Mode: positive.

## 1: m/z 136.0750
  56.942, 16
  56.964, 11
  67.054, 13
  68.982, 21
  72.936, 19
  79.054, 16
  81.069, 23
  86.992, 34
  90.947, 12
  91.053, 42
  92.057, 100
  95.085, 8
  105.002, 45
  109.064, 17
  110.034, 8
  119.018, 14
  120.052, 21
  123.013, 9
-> The ion is C8H10NO+. May be an in-source fragment. Much of the strong signal is not assigned to this ion. Retention 3.2 min.

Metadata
Species: Homo sapiens
MS platform: Orbitrap Fusion Lumos
Preparation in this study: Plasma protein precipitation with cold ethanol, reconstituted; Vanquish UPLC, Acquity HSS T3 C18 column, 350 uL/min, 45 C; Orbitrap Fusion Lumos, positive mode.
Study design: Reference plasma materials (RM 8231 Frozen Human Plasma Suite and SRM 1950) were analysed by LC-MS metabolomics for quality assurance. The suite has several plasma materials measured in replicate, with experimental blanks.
Group: suite 1 material B
Material: plasma (NIST RM 8231 suite)
Method: C18 HSS T3, positive mode
Extract: cold ethanol protein precipitation
Title: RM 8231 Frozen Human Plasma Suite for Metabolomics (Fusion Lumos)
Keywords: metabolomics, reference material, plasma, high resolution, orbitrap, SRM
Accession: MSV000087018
